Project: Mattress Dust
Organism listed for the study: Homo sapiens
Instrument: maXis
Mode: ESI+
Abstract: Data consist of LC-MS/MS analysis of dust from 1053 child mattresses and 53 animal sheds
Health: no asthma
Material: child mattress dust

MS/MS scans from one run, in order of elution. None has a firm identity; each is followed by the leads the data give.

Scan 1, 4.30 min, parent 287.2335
peakList = [(109.103,4),(127.112,15,"C8H15O+ (piece *C(=O)CCCCCCC)"),(128.119,3),(184.170,100,"C11H22NO+ (piece *CCCNC(=O)CCCCCCC)"),(185.173,15),(186.174,2)]
[M+H]+ of C15H30N2O3, probably carboxymethyl-dimethyl-[3-(octanoylamino)propyl]azanium, CCCCCCCC(=O)NCCC[N+](C)(C)CC(=O)[O-]. (p = 0.82).
Chance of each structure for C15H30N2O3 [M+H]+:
  carboxymethyl-dimethyl-[3-(octanoylamino)propyl]azanium, CCCCCCCC(=O)NCCC[N+](C)(C)CC(=O)[O-], p=0.82
  not listed, p=0.18

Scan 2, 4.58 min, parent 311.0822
peakList = [(92.050,5,"C6H6N+ (piece *c1ccc(N)cc1)"),(108.045,32,"C6H6NO+"),(109.047,3),(124.052,3),(125.057,2),(126.063,2),(127.050,5,"C5H7N2O2+"),(140.046,2),(141.056,3),(154.061,9,"C6H8N3O2+ (piece *Nc1cc(OC)nc(OC)n1)"),(155.068,7),(156.011,35,"C6H6NO2S+ (piece *S(=O)(=O)c1ccc(N)cc1)"),(156.078,100),(157.015,2),(157.048,2),(157.080,7),(158.005,2),(173.060,7),(218.024,9,"C6H8N3O4S+ (piece *S(=O)(=O)Nc1cc(OC)nc(OC)n1)"),(230.083,5),(245.104,14,"C12H13N4O2+ (H2O2S lost)"),(246.108,2),(311.081,17,"C12H15N4O4S+ (precursor)")]
[M+H]+ of C12H14N4O4S, probably Sulfadimethoxine, COc1cc(NS(=O)(=O)c2ccc(N)cc2)nc(OC)n1. Class: Benzene and substituted derivatives. (p = 0.79).
Chance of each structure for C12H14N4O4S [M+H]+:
  Sulfadimethoxine, COc1cc(NS(=O)(=O)c2ccc(N)cc2)nc(OC)n1, p=0.79
  sulphamoprine, COc1cc(OC)nc(NS(=O)(=O)c2ccc(N)cc2)n1, p=0.09
  Sulfadoxine, COc1ncnc(NS(=O)(=O)c2ccc(N)cc2)c1OC, p=0.05
  not listed, p=0.07

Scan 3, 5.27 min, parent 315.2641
peakList = [(95.085,2),(137.135,2),(155.143,12,"C10H19O+"),(156.145,2),(212.202,100,"C13H26NO+"),(213.206,11),(214.204,1)]
[M+H]+ of C17H34N2O3; best candidate, uncertain: 2-[3-(decanoylamino)propyl-dimethylazaniumyl]acetate, CCCCCCCCCC(=O)NCCC[N+](C)(C)CC(=O)[O-]. (p = 0.54).
Chance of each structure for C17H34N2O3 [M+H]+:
  2-[3-(decanoylamino)propyl-dimethylazaniumyl]acetate, CCCCCCCCCC(=O)NCCC[N+](C)(C)CC(=O)[O-], p=0.54
  not listed, p=0.46

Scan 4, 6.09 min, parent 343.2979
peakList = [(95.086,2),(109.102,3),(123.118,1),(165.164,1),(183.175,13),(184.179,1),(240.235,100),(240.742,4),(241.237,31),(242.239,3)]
Composition C19H39N2O3+; not identified further. Another ion of the same compound would help confirm this. Some main peaks are unassigned, so the spectrum may be mixed.

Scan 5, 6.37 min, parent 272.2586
peakList = [(104.072,17,"C4H10NO2+"),(105.076,4),(272.259,100,"C16H34NO2+ (precursor)")]
Composition C16H34NO2+; not identified further. (p = 1.00).
Chance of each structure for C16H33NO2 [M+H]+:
  2-(Dodecyldimethylammonio)acetate, CCCCCCCCCCCC[N+](C)(C)CC(=O)[O-], p=0.30
  not listed, p=0.70

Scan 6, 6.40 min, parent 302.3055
peakList = [(134.116,10,"C6H16NO2+"),(135.121,5),(214.254,17,"C14H32N+ (C4H8O2 lost)"),(215.257,7),(240.233,12,"C15H30NO+ (C3H10O lost)"),(302.304,100,"C18H40NO2+ (precursor)")]
Likely formula C18H40NO2 ([M]+, ion C18H40NO2+). Class: Organonitrogen compounds. (p = 0.89).
Chance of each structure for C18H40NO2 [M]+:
  dodecyl-(2-hydroxy-3-methoxypropyl)-dimethylazanium, CCCCCCCCCCCC[N+](C)(C)CC(O)COC, p=0.19
  dodecyl-[2-(2-hydroxyethoxy)ethyl]-dimethylazanium, CCCCCCCCCCCC[N+](C)(C)CCOCCO, p=0.11
  CCCCCCCCCCCC[N+](C)(C)CCC(O)CO (in silico), p=0.04
  not listed, p=0.66

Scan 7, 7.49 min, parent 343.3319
peakList = [(255.234,7,"C16H31O2+ (C4H12N2 lost)"),(282.280,100,"C18H36NO+ (C2H7NO lost)"),(283.283,24),(284.282,4),(326.306,17,"C20H40NO2+ (NH3 lost)"),(343.336,3)]
Likely formula C20H42N2O2 ([M+H]+, ion C20H43N2O2+). (p = 0.99).
Chance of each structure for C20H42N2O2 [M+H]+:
  N-[2-(2-hydroxyethylamino)ethyl]hexadecanamide, CCCCCCCCCCCCCCCC(=O)NCCNCCO, p=0.30
  CCCCCCCCCCCCCCCC(=O)N(CCN)CCO (in silico), p=0.09
  not listed, p=0.61

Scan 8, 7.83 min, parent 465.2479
peakList = [(365.142,5),(385.292,100,"C20H42NaO5+ (SO3 lost)"),(386.297,25),(401.171,4),(402.169,5),(419.175,17),(420.187,7),(437.188,12),(465.247,9,"C20H42NaO8S+ (precursor)")]
Tentatively CCCCCCCCCCCCOCCOCCOCCOCCOS(=O)(=O)O or a related isomer (C20H42O8S, [M+Na]+). (p = 0.66).
Chance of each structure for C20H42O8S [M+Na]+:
  CCCCCCCCCCCCOCCOCCOCCOCCOS(=O)(=O)O, p=0.66
  not listed, p=0.34

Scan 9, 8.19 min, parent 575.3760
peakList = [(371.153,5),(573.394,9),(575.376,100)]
Best ion formula, uncertain: C28H56NaO10+. This scan alone may not settle the call.

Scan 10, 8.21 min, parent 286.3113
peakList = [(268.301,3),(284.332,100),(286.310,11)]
Composition C18H40NO+; not identified further. This scan alone may not settle the call. Some main peaks are unassigned, so the spectrum may be mixed.

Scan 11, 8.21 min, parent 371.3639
peakList = [(283.264,45,"C18H35O2+ (C4H12N2 lost)"),(284.267,12),(285.273,2),(310.311,100,"C20H40NO+ (C2H7NO lost)"),(311.315,20),(312.320,3),(313.275,5),(314.276,2),(354.338,14,"C22H44NO2+ (NH3 lost)"),(355.338,4),(356.348,1),(371.364,3,"C22H47N2O2+ (precursor)")]
Likely formula C22H46N2O2 ([M+H]+, ion C22H47N2O2+). (p = 0.98).
Chance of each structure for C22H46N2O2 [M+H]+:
  N-[2-(2-hydroxyethylamino)ethyl]octadecanamide, CCCCCCCCCCCCCCCCCC(=O)NCCNCCO, p=0.30
  N-(2-aminoethyl)-N-(2-hydroxyethyl)octadecanamide, CCCCCCCCCCCCCCCCCC(=O)N(CCN)CCO, p=0.03
  not listed, p=0.67

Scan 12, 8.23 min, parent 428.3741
peakList = [(135.119,2),(309.280,100,"C20H37O2+"),(310.283,23),(311.285,4),(385.174,3),(428.374,14,"C25H50NO4+ (precursor)")]
Tentatively CCCCCCCCC=CCCCCCCCC(=O)OCC[N+](C)(CCO)CCO or a related isomer (C25H50NO4, [M]+). (p = 0.59).
Chance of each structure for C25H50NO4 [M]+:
  CCCCCCCCC=CCCCCCCCC(=O)OCC[N+](C)(CCO)CCO, p=0.59
  not listed, p=0.41

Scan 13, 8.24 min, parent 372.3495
peakList = [(116.110,2),(283.264,100,"C18H35O2+ (C4H11NO lost)"),(284.268,13),(285.272,2),(310.310,53,"C20H40NO+ (C2H6O2 lost)"),(311.316,14),(312.321,3),(313.273,4),(354.338,6,"C22H44NO2+ (H2O lost)"),(355.341,3),(372.347,14,"C22H46NO3+ (precursor)")]
Likely formula C22H45NO3 ([M+H]+, ion C22H46NO3+). (p = 0.82).
Chance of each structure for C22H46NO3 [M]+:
  2-hexadecanoyloxyethyl-(2-hydroxyethyl)-dimethylazanium, CCCCCCCCCCCCCCCC(=O)OCC[N+](C)(C)CCO, p=0.11
  not listed, p=0.89

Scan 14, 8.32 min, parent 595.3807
peakList = [(199.093,2),(469.241,1,"C24H37O9+"),(509.275,4,"C27H41O9+ (C6H14 lost)"),(595.381,100,"C33H55O9+ (precursor)")]
Best ion formula, uncertain: C33H55O9+. This scan alone may not settle the call. (p = 0.82)

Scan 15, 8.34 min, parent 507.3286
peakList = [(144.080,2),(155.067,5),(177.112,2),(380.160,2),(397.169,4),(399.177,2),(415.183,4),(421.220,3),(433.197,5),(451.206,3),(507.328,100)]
Best ion formula, uncertain: C29H47O7+. This scan alone may not settle the call.

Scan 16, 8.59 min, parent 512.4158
peakList = [(111.115,7),(133.086,100),(134.088,9),(169.195,36,"C12H25+"),(177.112,82),(178.116,10),(213.221,18,"C14H29O+"),(221.138,23,"C10H21O5+"),(257.246,17,"C16H33O2+"),(258.253,7),(301.274,13),(302.275,6),(327.201,35,"C14H31O8+"),(328.201,5),(495.385,34,"C26H55O8+ (NH3 lost)")]
Tentatively Dodecylheptaglycol, CCCCCCCCCCCCOCCOCCOCCOCCOCCOCCOCCO or a related isomer (C26H54O8, [M+NH4]+). Class: Organooxygen compounds. (p = 0.63).
Chance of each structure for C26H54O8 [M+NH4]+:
  Dodecylheptaglycol, CCCCCCCCCCCCOCCOCCOCCOCCOCCOCCOCCO, p=0.63
  not listed, p=0.37
